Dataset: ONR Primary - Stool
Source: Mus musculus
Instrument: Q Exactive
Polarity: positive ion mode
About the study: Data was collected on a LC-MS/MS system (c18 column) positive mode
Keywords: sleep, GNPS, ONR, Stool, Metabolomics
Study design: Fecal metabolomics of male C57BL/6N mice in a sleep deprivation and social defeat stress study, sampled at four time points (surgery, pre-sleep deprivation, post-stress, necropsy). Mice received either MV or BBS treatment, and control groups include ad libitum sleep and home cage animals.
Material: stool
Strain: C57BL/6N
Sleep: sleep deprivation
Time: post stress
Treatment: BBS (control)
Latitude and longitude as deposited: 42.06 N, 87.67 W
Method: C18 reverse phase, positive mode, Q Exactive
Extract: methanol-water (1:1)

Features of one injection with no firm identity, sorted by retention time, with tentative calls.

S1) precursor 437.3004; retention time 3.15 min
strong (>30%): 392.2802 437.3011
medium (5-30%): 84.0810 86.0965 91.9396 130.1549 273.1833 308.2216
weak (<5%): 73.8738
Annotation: Tentative formulas, best first: C24H41N2O5+, score 0.82. The first would be C24H40N2O5 as [M+H]+. If C24H41N2O5+: fragment formulas: 392.2802 C23H38NO4+, 308.2216 C18H30NO3+, 273.1833 C18H25O2+, 86.0965 C5H12N+, 84.0810 C5H10N+. Mass differences fit CH3NO to 392.2802.

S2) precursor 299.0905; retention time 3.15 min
strong (>30%): 266.0569 [C16H10O4+•] 281.0808 [C17H13O4+] 299.0902 [C17H15O5+ precursor]
medium (5-30%): 156.1128 161.0592 [C10H9O2+] 253.0848 [C16H13O3+]
weak (<5%): 84.0554 84.0803 102.0760 107.0488 [C7H7O+] 123.0437 [C7H7O2+] 189.0560 251.9100
Annotation: Likely formula C17H14O5 ([M+H]+, ion C17H15O5+). Confidence 0.89.

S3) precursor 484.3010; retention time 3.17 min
strong (>30%): 110.0712 [C5H8N3+] 156.0765 [C6H10N3O2+] 484.3011 [C24H42N3O7+ precursor]
medium (5-30%): 119.0854 [C9H11+] 282.1813 [C14H24N3O3+] 354.2026 [C17H28N3O5+] 365.9435 438.2972 [C23H40N3O5+] 457.9331
weak (<5%): 89.0210 308.1968 [C16H26N3O3+]
Annotation: Likely formula C24H41N3O7 ([M+H]+, ion C24H42N3O7+). Class: Carboxylic acids and derivatives. Confidence 0.80.
Structure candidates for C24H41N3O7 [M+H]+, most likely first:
  CC(CCCCCCCCCC(=O)NC(Cc1cnc[nH]1)C(=O)O)OC1OC(C)C(O)CC1O (in silico) 0.11
  not listed 0.89

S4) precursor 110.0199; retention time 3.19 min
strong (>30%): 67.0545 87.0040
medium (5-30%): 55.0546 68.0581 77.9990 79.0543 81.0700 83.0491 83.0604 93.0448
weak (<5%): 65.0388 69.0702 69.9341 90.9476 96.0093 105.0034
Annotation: Likely magnesium adduct ion: MgC2H4N3O+. A better scan would help confirm this. Confidence 0.90.

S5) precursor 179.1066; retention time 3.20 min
strong (>30%): 133.1008 [C10H13+] 161.0959 [C11H13O+] 179.1061 [C11H15O2+ precursor]
medium (5-30%): 56.9653 79.0546 [C6H7+] 91.0540 [C7H7+] 95.0493 [C6H7O+] 105.0702 [C8H9+] 117.0703 [C9H9+] 119.0495 [C8H7O+] 119.0856 [C9H11+] 138.0914 143.0855 [C11H11+] 150.0914 151.1123 [C10H15O+]
weak (<5%): 67.0548 [C5H7+] 83.0495 [C5H7O+] 120.0815 131.0854 [C10H11+] 134.0961 155.9755 158.1446
Annotation: Likely formula C11H14O2 ([M+H]+, ion C11H15O2+). Confidence 0.80.

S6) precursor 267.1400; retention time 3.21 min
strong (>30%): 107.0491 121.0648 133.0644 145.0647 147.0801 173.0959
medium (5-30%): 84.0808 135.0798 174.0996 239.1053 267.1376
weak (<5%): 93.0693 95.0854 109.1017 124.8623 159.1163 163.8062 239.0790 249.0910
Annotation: Tentative formulas, best first: C15H23O2S+, score 0.39. Low-mass fragments fit 121.0648 C8H9O+, 107.0491 C7H7O+.

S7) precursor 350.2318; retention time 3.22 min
strong (>30%): 350.2331 [C20H32NO4+ precursor]
medium (5-30%): 288.1957 [C18H26NO2+]
weak (<5%): 59.9240 67.9054 77.1078 84.0807 [C5H10N+] 86.0965 [C5H12N+] 134.0974 162.0913 [C10H12NO+]
Annotation: Tentative composition C20H32NO4+. Confidence 0.89.
Structure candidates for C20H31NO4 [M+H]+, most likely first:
  Cc1ccc(OCCN2CCC3(CC2)C(O)CC3OCCO)cc1C 0.09
  CC=C1CC(CCO)=CN(CCO)C1=CC=C(C)C=CCOCCO 0.05
  not listed 0.86

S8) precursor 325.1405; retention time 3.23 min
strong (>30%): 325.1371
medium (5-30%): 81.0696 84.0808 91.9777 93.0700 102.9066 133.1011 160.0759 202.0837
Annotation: Low-mass fragments fit 133.1011 C10H13+, 93.0700 C7H9+, 84.0808 C5H10N+, 81.0696 C6H9+.

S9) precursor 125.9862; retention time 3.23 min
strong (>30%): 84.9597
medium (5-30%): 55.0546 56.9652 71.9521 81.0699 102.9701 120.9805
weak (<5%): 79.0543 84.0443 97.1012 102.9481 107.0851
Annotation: Likely calcium adduct ion: CaC3H4NO2+. Confidence 0.65.

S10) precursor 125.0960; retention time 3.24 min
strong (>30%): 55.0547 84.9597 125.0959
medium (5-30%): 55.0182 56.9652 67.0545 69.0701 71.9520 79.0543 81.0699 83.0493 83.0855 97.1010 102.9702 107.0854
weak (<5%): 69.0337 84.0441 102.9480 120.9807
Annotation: Tentative composition C8H13O+. May be an in-source fragment.

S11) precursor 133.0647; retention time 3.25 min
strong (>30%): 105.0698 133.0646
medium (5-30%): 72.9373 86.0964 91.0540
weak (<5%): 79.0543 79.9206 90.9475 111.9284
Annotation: Mass differences fit CO to 105.0698, C2H2O to 91.0540. Low-mass fragments fit 105.0698 C8H9+, 91.0540 C7H7+, 86.0964 C5H12N+.

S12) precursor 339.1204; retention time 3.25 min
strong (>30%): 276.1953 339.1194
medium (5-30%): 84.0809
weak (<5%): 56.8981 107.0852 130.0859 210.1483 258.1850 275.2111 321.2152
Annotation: Low-mass fragments fit 130.0859 C6H12NO2+, 107.0852 C8H11+, 84.0809 C5H10N+.

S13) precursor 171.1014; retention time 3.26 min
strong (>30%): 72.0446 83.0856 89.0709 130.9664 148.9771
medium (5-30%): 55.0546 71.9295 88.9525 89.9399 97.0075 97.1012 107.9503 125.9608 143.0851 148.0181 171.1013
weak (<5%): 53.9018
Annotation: The ion is C9H15O3+. Some main peaks are unassigned, so the spectrum may be mixed.

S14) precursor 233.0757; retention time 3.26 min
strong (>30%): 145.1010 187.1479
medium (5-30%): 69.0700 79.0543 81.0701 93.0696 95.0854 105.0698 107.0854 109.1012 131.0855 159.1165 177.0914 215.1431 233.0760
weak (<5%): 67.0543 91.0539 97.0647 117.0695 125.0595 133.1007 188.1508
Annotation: Low-mass fragments fit 145.1010 C11H13+, 131.0855 C10H11+, 107.0854 C8H11+, 105.0698 C8H9+, 93.0696 C7H9+, 81.0701 C6H9+, 79.0543 C6H7+.

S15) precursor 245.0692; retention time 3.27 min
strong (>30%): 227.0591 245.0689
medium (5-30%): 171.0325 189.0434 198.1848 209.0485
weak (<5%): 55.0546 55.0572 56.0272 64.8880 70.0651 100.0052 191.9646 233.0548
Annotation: Reads as metal adduct ion. Confidence 0.92.
